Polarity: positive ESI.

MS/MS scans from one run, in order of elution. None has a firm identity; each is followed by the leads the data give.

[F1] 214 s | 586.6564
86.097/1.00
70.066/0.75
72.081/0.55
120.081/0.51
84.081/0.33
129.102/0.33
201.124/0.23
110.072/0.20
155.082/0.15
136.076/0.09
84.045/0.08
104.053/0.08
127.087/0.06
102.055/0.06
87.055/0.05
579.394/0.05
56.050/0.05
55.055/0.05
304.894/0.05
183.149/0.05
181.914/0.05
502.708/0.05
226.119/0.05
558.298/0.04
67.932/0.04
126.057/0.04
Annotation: By mass alone: 155.082 C7H11N2O2+, 136.076 C8H10NO+, 127.087 C6H11N2O+, 120.081 C8H10N+, 110.072 C5H8N3+, 102.055 C4H8NO2+, 87.055 C3H7N2O+, 86.097 C5H12N+, 84.081 C5H10N+, 84.045 C4H6NO+, 72.081 C4H10N+, 70.066 C4H8N+, 56.050 C3H6N+, 55.055 C4H7+. Often a marker: 120.081 (phenylalanine immonium), 110.072 (histidine immonium), 86.097 (leucine or isoleucine immonium); isomers are possible.

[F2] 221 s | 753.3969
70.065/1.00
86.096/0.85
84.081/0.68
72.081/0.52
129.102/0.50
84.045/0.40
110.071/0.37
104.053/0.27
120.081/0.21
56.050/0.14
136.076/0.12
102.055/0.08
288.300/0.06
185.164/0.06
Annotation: By mass alone: 136.076 C8H10NO+, 129.102 C6H13N2O+, 120.081 C8H10N+, 110.071 C5H8N3+, 102.055 C4H8NO2+, 86.096 C5H12N+, 84.081 C5H10N+, 84.045 C4H6NO+, 72.081 C4H10N+, 70.065 C4H8N+, 56.050 C3H6N+. Often a marker: 120.081 (phenylalanine immonium), 110.071 (histidine immonium), 86.096 (leucine or isoleucine immonium); isomers are possible. Ranked ion formulas (unconfirmed): C43H57N6O2S2+ (score 0.25, explains 100%).

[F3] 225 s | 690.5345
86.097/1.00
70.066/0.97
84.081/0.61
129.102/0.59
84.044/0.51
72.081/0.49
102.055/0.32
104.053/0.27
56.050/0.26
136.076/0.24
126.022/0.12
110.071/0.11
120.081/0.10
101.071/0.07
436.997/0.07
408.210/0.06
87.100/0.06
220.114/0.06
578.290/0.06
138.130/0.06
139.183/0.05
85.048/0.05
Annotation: Ion formula probably C34H76NO12+. This ion alone may not settle the call. Confidence 0.55.
Peak assignments: 56.050 = C3H6N+; 70.066 = C4H8N+; 72.081 = C4H10N+; 84.044 = C4H6NO+; 84.081 = C5H10N+; 86.097 = C5H12N+; 102.055 = C4H8NO2+; 120.081 = C8H10N+; 136.076 = C8H10NO+

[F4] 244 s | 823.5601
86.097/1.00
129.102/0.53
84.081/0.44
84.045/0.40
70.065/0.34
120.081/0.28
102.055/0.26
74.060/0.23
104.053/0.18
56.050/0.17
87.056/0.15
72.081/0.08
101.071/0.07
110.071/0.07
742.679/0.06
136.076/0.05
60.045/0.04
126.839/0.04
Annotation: By mass alone: 136.076 C8H10NO+, 129.102 C6H13N2O+, 120.081 C8H10N+, 110.071 C5H8N3+, 102.055 C4H8NO2+, 101.071 C4H9N2O+, 87.056 C3H7N2O+, 86.097 C5H12N+, 84.081 C5H10N+, 84.045 C4H6NO+, 74.060 C3H8NO+, 72.081 C4H10N+, 70.065 C4H8N+, 56.050 C3H6N+. Often a marker: 120.081 (phenylalanine immonium), 86.097 (leucine or isoleucine immonium), 84.081 (lysine or pipecolate immonium); isomers are possible.

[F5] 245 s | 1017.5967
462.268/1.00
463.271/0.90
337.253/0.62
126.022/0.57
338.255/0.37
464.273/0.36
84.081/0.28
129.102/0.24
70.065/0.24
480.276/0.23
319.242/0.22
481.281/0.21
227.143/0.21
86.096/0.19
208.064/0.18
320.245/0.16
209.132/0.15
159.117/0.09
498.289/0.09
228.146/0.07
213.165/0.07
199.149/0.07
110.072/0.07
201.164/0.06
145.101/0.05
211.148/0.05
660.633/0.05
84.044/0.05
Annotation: By mass alone: 159.117 C12H15+, 129.102 C6H13N2O+, 110.072 C5H8N3+, 86.096 C5H12N+, 84.081 C5H10N+, 70.065 C4H8N+. Often a marker: 86.096 (leucine or isoleucine immonium), 84.081 (lysine or pipecolate immonium), 70.065 (proline immonium); isomers are possible.

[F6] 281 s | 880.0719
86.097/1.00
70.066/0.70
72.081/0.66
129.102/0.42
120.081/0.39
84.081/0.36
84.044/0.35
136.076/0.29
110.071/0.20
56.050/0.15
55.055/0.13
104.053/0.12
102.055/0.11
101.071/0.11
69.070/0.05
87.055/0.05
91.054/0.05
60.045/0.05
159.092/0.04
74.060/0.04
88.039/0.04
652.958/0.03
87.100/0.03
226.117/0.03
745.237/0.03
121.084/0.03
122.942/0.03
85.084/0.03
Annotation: By mass alone: 136.076 C8H10NO+, 129.102 C6H13N2O+, 120.081 C8H10N+, 110.071 C5H8N3+, 102.055 C4H8NO2+, 101.071 C4H9N2O+, 91.054 C7H7+, 87.055 C3H7N2O+, 86.097 C5H12N+, 84.081 C5H10N+, 84.044 C4H6NO+, 72.081 C4H10N+, 70.066 C4H8N+, 69.070 C5H9+, 56.050 C3H6N+, 55.055 C4H7+. Often a marker: 136.076 (tyrosine immonium), 120.081 (phenylalanine immonium), 110.071 (histidine immonium); isomers are possible.

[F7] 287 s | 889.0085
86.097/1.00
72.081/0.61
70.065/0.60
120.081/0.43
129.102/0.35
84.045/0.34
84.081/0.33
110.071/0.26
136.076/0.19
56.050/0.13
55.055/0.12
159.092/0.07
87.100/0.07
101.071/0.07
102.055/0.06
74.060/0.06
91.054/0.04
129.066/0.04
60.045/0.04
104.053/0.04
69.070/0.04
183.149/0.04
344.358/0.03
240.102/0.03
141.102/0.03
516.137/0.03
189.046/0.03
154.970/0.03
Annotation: By mass alone: 159.092 C10H11N2+, 136.076 C8H10NO+, 129.102 C6H13N2O+, 120.081 C8H10N+, 110.071 C5H8N3+, 102.055 C4H8NO2+, 101.071 C4H9N2O+, 86.097 C5H12N+, 84.081 C5H10N+, 84.045 C4H6NO+, 74.060 C3H8NO+, 72.081 C4H10N+, 70.065 C4H8N+, 56.050 C3H6N+, 55.055 C4H7+. Often a marker: 136.076 (tyrosine immonium), 120.081 (phenylalanine immonium), 110.071 (histidine immonium); isomers are possible.

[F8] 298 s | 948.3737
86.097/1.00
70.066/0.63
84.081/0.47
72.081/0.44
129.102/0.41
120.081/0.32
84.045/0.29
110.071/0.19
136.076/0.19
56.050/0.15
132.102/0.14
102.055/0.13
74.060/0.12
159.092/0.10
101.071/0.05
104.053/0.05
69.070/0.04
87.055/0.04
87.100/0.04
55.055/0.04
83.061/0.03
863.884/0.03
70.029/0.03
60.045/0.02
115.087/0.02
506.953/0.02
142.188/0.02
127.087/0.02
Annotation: By mass alone: 159.092 C10H11N2+, 136.076 C8H10NO+, 132.102 C6H14NO2+, 129.102 C6H13N2O+, 120.081 C8H10N+, 110.071 C5H8N3+, 102.055 C4H8NO2+, 101.071 C4H9N2O+, 86.097 C5H12N+, 84.081 C5H10N+, 84.045 C4H6NO+, 74.060 C3H8NO+, 72.081 C4H10N+, 70.066 C4H8N+, 56.050 C3H6N+. Often a marker: 136.076 (tyrosine immonium), 120.081 (phenylalanine immonium), 110.071 (histidine immonium); isomers are possible.

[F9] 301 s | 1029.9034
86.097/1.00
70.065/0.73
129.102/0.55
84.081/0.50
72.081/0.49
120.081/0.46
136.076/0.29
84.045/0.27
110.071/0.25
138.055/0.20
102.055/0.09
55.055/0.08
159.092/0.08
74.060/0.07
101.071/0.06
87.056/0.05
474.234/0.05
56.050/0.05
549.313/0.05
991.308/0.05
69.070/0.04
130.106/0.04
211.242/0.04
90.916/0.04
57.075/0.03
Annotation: By mass alone: 159.092 C10H11N2+, 138.055 C7H8NO2+, 136.076 C8H10NO+, 129.102 C6H13N2O+, 120.081 C8H10N+, 110.071 C5H8N3+, 102.055 C4H8NO2+, 101.071 C4H9N2O+, 87.056 C3H7N2O+, 86.097 C5H12N+, 84.081 C5H10N+, 84.045 C4H6NO+, 74.060 C3H8NO+, 72.081 C4H10N+, 70.065 C4H8N+, 55.055 C4H7+. Often a marker: 136.076 (tyrosine immonium), 120.081 (phenylalanine immonium), 110.071 (histidine immonium); isomers are possible.

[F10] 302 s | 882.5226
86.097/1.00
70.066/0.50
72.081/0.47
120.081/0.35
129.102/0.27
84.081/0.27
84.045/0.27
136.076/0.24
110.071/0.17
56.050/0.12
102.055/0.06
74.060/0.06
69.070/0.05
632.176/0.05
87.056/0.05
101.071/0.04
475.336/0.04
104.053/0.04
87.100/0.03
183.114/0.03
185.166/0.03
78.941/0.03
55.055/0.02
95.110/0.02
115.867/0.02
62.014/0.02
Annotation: By mass alone: 136.076 C8H10NO+, 129.102 C6H13N2O+, 120.081 C8H10N+, 110.071 C5H8N3+, 102.055 C4H8NO2+, 86.097 C5H12N+, 84.081 C5H10N+, 84.045 C4H6NO+, 74.060 C3H8NO+, 72.081 C4H10N+, 70.066 C4H8N+, 69.070 C5H9+, 56.050 C3H6N+. Often a marker: 136.076 (tyrosine immonium), 120.081 (phenylalanine immonium), 110.071 (histidine immonium); isomers are possible.

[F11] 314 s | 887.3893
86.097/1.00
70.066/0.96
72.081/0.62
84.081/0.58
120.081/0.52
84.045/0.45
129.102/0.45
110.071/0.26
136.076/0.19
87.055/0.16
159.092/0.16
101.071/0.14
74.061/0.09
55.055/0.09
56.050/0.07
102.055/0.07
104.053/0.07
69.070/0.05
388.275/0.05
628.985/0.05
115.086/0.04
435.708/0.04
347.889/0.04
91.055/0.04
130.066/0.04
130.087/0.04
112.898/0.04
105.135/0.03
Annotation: By mass alone: 159.092 C10H11N2+, 136.076 C8H10NO+, 129.102 C6H13N2O+, 120.081 C8H10N+, 110.071 C5H8N3+, 102.055 C4H8NO2+, 101.071 C4H9N2O+, 87.055 C3H7N2O+, 86.097 C5H12N+, 84.081 C5H10N+, 84.045 C4H6NO+, 74.061 C3H8NO+, 72.081 C4H10N+, 70.066 C4H8N+, 56.050 C3H6N+, 55.055 C4H7+. Often a marker: 159.092 (tryptophan immonium), 136.076 (tyrosine immonium), 120.081 (phenylalanine immonium); isomers are possible.

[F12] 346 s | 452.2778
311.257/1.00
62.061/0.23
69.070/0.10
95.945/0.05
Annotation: Probably LPE 16:1, C21H42NO7P, as [M+H]+. Confidence 0.82.
Peak assignments: 62.061 = C2H8NO+; 69.070 = C5H9+; 311.257 = C19H35O3+
